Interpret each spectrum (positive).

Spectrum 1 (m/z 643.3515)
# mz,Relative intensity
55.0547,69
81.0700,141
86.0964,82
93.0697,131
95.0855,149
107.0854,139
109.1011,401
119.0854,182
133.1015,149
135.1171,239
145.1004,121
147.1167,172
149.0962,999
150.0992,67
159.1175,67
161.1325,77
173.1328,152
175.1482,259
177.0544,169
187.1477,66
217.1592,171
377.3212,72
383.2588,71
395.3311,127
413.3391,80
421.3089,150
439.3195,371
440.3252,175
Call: Small ions: 173.1328 C13H17+, 161.1325 C12H17+, 159.1175 C12H15+, 147.1167 C11H15+, 145.1004 C11H13+, 135.1171 C10H15+, 133.1015 C10H13+, 119.0854 C9H11+, 109.1011 C8H13+, 107.0854 C8H11+, 95.0855 C7H11+, 93.0697 C7H9+, 86.0964 C5H12N+, 81.0700 C6H9+, 55.0547 C4H7+. No formula scored well. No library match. Observed at 254 s.

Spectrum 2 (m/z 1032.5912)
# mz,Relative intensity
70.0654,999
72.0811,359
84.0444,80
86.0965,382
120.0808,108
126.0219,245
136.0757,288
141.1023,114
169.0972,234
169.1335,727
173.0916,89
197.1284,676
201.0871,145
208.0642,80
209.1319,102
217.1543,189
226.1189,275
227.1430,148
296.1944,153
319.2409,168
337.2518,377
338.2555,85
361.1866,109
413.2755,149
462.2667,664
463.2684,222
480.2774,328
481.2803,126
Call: The ion is C52H91N2O14S2+. What was isolated is the M+1 isotope of that ion. Observed at 213 s.

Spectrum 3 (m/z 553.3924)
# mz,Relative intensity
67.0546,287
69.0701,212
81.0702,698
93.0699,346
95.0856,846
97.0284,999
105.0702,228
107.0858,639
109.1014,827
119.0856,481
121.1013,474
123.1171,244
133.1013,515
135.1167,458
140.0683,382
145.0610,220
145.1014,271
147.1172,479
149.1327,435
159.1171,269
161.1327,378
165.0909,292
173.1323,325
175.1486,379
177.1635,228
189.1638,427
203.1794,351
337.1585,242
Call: Small ions: 173.1323 C13H17+, 161.1327 C12H17+, 159.1171 C12H15+, 149.1327 C11H17+, 147.1172 C11H15+, 145.1014 C11H13+, 135.1167 C10H15+, 133.1013 C10H13+, 123.1171 C9H15+, 121.1013 C9H13+, 119.0856 C9H11+, 109.1014 C8H13+, 107.0858 C8H11+, 105.0702 C8H9+, 95.0856 C7H11+, 93.0699 C7H9+, 81.0702 C6H9+, 69.0701 C5H9+, 67.0546 C5H7+. Tentative formulas, best first: C28H57O10+ (96% of fragment height). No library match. Observed at 288 s.

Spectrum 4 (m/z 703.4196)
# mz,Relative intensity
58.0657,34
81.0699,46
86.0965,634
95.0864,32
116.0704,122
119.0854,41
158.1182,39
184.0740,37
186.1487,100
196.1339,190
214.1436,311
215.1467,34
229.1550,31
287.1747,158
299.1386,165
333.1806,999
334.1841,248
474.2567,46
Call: Small ions: 116.0704 C5H10NO2+, 86.0965 C5H12N+. No formula scored well. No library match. Observed at 288 s.

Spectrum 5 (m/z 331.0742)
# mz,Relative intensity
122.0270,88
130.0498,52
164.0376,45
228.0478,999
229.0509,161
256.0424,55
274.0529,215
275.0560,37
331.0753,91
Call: Tentative composition C16H15N2O4S+. Observed at 225 s.
Structure candidates for C16H14N2O4S [M+H]+, most likely first: CC(C(=O)NCC(=O)O)c1ccc2oc(-c3cccs3)nc2c1 (in silico) 0.12 | not listed 0.88
Peaks: 331.0753: precursor | 274.0529: C14H12NO3S+ loss of C2H3NO | 256.0424: C14H10NO2S+ loss of C2H5NO2 | 228.0478: C13H10NOS+ | 130.0498: C5H8NO3+ | 122.0270: C3H8NO2S+

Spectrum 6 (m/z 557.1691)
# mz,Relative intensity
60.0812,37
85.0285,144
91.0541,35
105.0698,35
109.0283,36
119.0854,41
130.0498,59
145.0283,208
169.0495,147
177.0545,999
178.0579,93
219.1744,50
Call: Tentative composition C28H29O12+. Observed at 250 s.
Peaks: 177.0545: C10H9O3+ | 169.0495: C8H9O4+ | 145.0283: C9H5O2+ | 119.0854: C9H11+ | 85.0285: C4H5O2+

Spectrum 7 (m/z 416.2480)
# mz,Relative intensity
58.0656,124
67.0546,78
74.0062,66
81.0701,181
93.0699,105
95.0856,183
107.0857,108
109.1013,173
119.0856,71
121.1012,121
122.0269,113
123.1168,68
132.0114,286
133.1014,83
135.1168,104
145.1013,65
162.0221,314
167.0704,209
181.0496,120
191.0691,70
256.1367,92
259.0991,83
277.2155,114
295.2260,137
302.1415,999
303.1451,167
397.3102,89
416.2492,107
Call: Tentative composition C21H38NO5S+. The call may need more than this one scan. Observed at 225 s.
Peaks: 416.2492: precursor | 302.1415: C14H24NO4S+ | 295.2260: C18H31O3+ | 277.2155: C18H29O2+ | 259.0991: C12H19O4S+ | 256.1367: C13H22NO2S+ | 191.0691: C11H11O3+ | 181.0496: C9H9O4+ | 167.0704: C9H11O3+ | 162.0221: C5H8NO3S+ | 145.1013: C11H13+ | 135.1168: C10H15+ | 133.1014: C10H13+ | 132.0114: C4H6NO2S+ | 123.1168: C9H15+ | 122.0269: C3H8NO2S+ | 121.1012: C9H13+ | 119.0856: C9H11+ | 109.1013: C8H13+ | 107.0857: C8H11+ | 95.0856: C7H11+ | 93.0699: C7H9+ | 81.0701: C6H9+ | 74.0062: C2H4NS+ | 67.0546: C5H7+ | 58.0656: C3H8N+

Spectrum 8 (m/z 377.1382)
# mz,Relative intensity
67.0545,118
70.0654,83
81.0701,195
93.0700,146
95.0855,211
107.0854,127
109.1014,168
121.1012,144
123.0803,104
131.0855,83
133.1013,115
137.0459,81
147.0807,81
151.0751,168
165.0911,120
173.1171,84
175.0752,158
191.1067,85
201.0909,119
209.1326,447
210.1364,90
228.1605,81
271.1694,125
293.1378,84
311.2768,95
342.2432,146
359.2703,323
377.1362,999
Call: Small ions: 133.1013 C10H13+, 131.0855 C10H11+, 121.1012 C9H13+, 109.1014 C8H13+, 107.0854 C8H11+, 95.0855 C7H11+, 93.0700 C7H9+, 81.0701 C6H9+, 70.0654 C4H8N+, 67.0545 C5H7+. Possible markers: 70.0654 (proline immonium). No formula scored well. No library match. Observed at 247 s.

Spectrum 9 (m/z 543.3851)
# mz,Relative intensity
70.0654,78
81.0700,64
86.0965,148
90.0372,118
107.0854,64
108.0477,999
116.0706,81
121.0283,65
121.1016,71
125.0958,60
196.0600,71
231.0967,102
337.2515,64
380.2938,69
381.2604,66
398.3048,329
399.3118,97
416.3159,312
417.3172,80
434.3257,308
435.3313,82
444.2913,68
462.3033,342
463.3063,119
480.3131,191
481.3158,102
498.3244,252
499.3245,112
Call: Tentative composition C29H55N2O5S+. Observed at 206 s.
Peaks: 498.3244: C27H48NO5S+ loss of C2H7N | 480.3131: C27H46NO4S+ loss of C2H9NO | 462.3033: C27H44NO3S+ loss of C2H11NO2 | 444.2913: C27H42NO2S+ loss of C2H13NO3 | 434.3257: C26H44NO4+ | 416.3159: C26H42NO3+ | 399.3118: C23H43O5+ | 398.3048: C26H40NO2+ | 381.2604: C26H37S+ | 380.2938: C26H38NO+ | 337.2515: C16H37N2O3S+ | 231.0967: C9H15N2O5+ | 196.0600: C9H10NO4+ | 125.0958: C8H13O+ | 121.1016: C9H13+ | 121.0283: C7H5O2+ | 116.0706: C5H10NO2+ | 108.0477: C3H10NOS+ | 107.0854: C8H11+ | 90.0372: C3H8NS+ | 86.0965: C5H12N+ | 81.0700: C6H9+ | 70.0654: C4H8N+

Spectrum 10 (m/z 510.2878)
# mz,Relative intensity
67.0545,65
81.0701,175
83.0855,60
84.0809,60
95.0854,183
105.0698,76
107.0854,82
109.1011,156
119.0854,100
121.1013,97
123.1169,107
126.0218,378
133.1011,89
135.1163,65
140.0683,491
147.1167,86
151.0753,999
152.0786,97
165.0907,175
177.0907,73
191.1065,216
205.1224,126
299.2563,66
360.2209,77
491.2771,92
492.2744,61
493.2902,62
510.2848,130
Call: Ion C27H44NO6S+, likely [M+H]+ of C27H43NO6S; structure open. Observed at 301 s.
Structure candidates for C27H43NO6S [M+H]+, most likely first: CC(=CCCC(C)CCCC1(C)CCc2cc(O)c(C)c(C)c2O1)CCC(=O)NCCS(=O)(=O)O (in silico) 0.13 | not listed 0.87
Peaks: 510.2848: precursor | 492.2744: C27H42NO5S+ loss of H2O | 360.2209: C18H34NO4S+ | 299.2563: C18H35O3+ | 205.1224: C13H17O2+ | 191.1065: C12H15O2+ | 177.0907: C11H13O2+ | 165.0907: C10H13O2+ | 151.0753: C9H11O2+ | 147.1167: C11H15+ | 135.1163: C10H15+ | 133.1011: C10H13+ | 126.0218: C2H8NO3S+ | 123.1169: C9H15+ | 121.1013: C9H13+ | 119.0854: C9H11+ | 109.1011: C8H13+ | 107.0854: C8H11+ | 105.0698: C8H9+ | 95.0854: C7H11+ | 84.0809: C5H10N+ | 83.0855: C6H11+ | 81.0701: C6H9+ | 67.0545: C5H7+

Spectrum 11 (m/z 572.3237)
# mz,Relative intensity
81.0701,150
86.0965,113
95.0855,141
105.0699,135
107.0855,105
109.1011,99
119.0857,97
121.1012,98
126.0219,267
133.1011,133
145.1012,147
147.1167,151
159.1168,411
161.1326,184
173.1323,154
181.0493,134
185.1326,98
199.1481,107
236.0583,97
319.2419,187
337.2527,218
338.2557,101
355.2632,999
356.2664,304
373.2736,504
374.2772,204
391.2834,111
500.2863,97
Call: Tentative composition C29H50NO8S+. This scan alone may not settle the call. Observed at 210 s.
Peaks: 391.2834: C24H39O4+ | 373.2736: C24H37O3+ | 355.2632: C24H35O2+ | 236.0583: C8H14NO5S+ | 199.1481: C15H19+ | 185.1326: C14H17+ | 181.0493: C9H9O4+ | 173.1323: C13H17+ | 161.1326: C12H17+ | 159.1168: C12H15+ | 147.1167: C11H15+ | 145.1012: C11H13+ | 133.1011: C10H13+ | 126.0219: C2H8NO3S+ | 121.1012: C9H13+ | 119.0857: C9H11+ | 109.1011: C8H13+ | 107.0855: C8H11+ | 105.0699: C8H9+ | 95.0855: C7H11+ | 86.0965: C5H12N+ | 81.0701: C6H9+

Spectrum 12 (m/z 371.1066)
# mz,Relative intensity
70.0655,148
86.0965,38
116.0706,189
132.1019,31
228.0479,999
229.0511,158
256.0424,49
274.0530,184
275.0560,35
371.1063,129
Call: Tentative composition C19H19N2O4S+. Observed at 232 s.
Peaks: 371.1063: precursor | 274.0530: C14H12NO3S+ loss of C5H7NO | 256.0424: C14H10NO2S+ | 228.0479: C13H10NOS+ | 116.0706: C5H10NO2+ | 70.0655: C4H8N+

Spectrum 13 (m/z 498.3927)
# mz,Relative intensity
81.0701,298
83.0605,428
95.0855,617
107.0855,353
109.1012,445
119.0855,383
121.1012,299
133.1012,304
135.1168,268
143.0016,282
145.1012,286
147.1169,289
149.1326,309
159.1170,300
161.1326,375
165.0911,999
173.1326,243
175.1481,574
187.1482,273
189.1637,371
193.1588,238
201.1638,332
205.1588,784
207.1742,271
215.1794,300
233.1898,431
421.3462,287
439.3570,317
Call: Ion C32H52NO3+, likely [M+H]+ of C32H51NO3; structure open. Observed at 290 s.
Peaks: 439.3570: C30H47O2+ loss of C2H5NO | 421.3462: C30H45O+ loss of C2H7NO2 | 233.1898: C16H25O+ | 215.1794: C16H23+ | 207.1742: C14H23O+ | 205.1588: C14H21O+ | 201.1638: C15H21+ | 193.1588: C13H21O+ | 189.1637: C14H21+ | 187.1482: C14H19+ | 175.1481: C13H19+ | 173.1326: C13H17+ | 165.0911: C10H13O2+ | 161.1326: C12H17+ | 159.1170: C12H15+ | 149.1326: C11H17+ | 147.1169: C11H15+ | 145.1012: C11H13+ | 135.1168: C10H15+ | 133.1012: C10H13+ | 121.1012: C9H13+ | 119.0855: C9H11+ | 109.1012: C8H13+ | 107.0855: C8H11+ | 95.0855: C7H11+ | 81.0701: C6H9+

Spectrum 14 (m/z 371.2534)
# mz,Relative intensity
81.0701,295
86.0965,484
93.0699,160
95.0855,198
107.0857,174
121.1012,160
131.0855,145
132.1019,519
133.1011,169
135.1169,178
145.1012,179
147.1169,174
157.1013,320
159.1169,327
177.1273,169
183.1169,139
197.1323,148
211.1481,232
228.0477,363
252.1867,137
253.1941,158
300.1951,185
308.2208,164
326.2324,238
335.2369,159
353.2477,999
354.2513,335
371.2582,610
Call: Mass differences fit CH3NO to 326.2324. Small ions: 159.1169 C12H15+, 157.1013 C12H13+, 147.1169 C11H15+, 145.1012 C11H13+, 135.1169 C10H15+, 133.1011 C10H13+, 131.0855 C10H11+, 121.1012 C9H13+, 107.0857 C8H11+, 95.0855 C7H11+, 93.0699 C7H9+, 86.0965 C5H12N+, 81.0701 C6H9+. Possible markers: 86.0965 (leucine or isoleucine immonium). No formula scored well. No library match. Observed at 235 s.

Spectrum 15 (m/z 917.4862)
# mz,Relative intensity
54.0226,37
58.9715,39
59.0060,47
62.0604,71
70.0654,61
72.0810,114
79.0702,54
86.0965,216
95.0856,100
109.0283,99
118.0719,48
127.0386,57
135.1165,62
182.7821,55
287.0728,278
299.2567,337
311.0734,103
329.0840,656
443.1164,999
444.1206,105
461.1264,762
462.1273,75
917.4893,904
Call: Small ions: 135.1165 C10H15+, 95.0856 C7H11+, 86.0965 C5H12N+, 72.0810 C4H10N+, 70.0654 C4H8N+, 62.0604 C2H8NO+. Possible markers: 86.0965 (leucine or isoleucine immonium). No formula scored well. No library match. Observed at 297 s.

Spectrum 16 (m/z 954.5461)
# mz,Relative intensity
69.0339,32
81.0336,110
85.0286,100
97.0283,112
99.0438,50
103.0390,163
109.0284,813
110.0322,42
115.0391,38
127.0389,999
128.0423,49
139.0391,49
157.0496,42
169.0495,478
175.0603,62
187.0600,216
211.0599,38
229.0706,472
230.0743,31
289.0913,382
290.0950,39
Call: Small ions: 103.0390 C4H7O3+, 85.0286 C4H5O2+. No formula scored well. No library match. Observed at 307 s.

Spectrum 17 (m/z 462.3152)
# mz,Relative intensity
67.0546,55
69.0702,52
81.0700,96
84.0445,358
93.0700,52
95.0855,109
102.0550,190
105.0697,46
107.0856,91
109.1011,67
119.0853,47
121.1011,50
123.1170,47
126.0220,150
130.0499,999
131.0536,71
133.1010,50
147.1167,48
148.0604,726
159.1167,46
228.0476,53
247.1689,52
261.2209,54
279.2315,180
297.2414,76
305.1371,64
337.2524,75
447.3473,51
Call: Small ions: 133.1010 C10H13+, 130.0499 C5H8NO3+, 121.1011 C9H13+, 109.1011 C8H13+, 107.0856 C8H11+, 102.0550 C4H8NO2+, 95.0855 C7H11+, 93.0700 C7H9+, 84.0445 C4H6NO+, 81.0700 C6H9+, 69.0702 C5H9+, 67.0546 C5H7+. Possible markers: 84.0445 (glutamate or glutamine fragment). No formula scored well. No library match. Observed at 199 s.

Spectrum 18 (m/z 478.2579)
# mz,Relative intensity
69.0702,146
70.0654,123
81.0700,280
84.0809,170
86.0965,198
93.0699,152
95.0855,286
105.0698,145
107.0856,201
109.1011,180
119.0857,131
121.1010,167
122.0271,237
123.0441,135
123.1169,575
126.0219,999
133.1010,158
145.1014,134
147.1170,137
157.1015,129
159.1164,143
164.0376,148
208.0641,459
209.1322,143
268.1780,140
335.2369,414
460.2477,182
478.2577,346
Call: Mass differences fit H2O to 460.2477. Small ions: 159.1164 C12H15+, 157.1015 C12H13+, 147.1170 C11H15+, 145.1014 C11H13+, 133.1010 C10H13+, 123.1169 C9H15+, 121.1010 C9H13+, 119.0857 C9H11+, 109.1011 C8H13+, 107.0856 C8H11+, 105.0698 C8H9+, 95.0855 C7H11+, 93.0699 C7H9+, 86.0965 C5H12N+, 84.0809 C5H10N+, 81.0700 C6H9+, 70.0654 C4H8N+, 69.0702 C5H9+. Possible markers: 86.0965 (leucine or isoleucine immonium), 84.0809 (lysine or pipecolate immonium). Tentative formulas, best first: C22H41NO8P+ (100% of fragment height). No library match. Observed at 205 s.

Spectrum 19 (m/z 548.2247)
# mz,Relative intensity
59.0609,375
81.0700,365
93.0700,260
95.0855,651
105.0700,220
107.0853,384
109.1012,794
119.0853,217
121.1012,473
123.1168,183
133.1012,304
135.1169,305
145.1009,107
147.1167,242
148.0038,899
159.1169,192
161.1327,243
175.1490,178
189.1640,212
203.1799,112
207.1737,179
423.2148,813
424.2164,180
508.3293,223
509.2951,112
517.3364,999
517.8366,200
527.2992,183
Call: Small ions: 161.1327 C12H17+, 159.1169 C12H15+, 147.1167 C11H15+, 145.1009 C11H13+, 135.1169 C10H15+, 133.1012 C10H13+, 123.1168 C9H15+, 121.1012 C9H13+, 119.0853 C9H11+, 109.1012 C8H13+, 107.0853 C8H11+, 105.0700 C8H9+, 95.0855 C7H11+, 93.0700 C7H9+, 81.0700 C6H9+, 59.0609 C2H7N2+. No formula scored well. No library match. Observed at 275 s.

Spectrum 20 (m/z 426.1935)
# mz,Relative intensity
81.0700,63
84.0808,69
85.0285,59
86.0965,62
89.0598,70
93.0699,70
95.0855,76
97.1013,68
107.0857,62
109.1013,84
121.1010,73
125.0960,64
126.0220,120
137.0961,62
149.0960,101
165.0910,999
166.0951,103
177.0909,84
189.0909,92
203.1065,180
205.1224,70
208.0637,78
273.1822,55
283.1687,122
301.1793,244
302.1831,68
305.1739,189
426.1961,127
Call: Ion C21H32NO6S+, likely [M+H]+ of C21H31NO6S; structure open. Observed at 201 s.
Peaks: 426.1961: precursor | 305.1739: C18H25O4+ | 301.1793: C19H25O3+ | 283.1687: C19H23O2+ | 208.0637: C7H14NO4S+ | 205.1224: C13H17O2+ | 203.1065: C13H15O2+ | 189.0909: C12H13O2+ | 177.0909: C11H13O2+ | 165.0910: C10H13O2+ | 149.0960: C10H13O+ | 137.0961: C9H13O+ | 126.0220: C2H8NO3S+ | 125.0960: C8H13O+ | 121.1010: C9H13+ | 109.1013: C8H13+ | 107.0857: C8H11+ | 97.1013: C7H13+ | 95.0855: C7H11+ | 93.0699: C7H9+ | 86.0965: C5H12N+ | 85.0285: C4H5O2+ | 84.0808: C5H10N+ | 81.0700: C6H9+

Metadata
Source: Mus musculus
Instrument: Q Exactive
Preparation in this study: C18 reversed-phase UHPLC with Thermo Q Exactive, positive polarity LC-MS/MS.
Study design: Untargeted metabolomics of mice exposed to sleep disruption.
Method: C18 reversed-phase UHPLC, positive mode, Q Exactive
Treatment: sleep disruption (group not specified)
Strain: C57BL/6N
Project: ONR MouseStudy
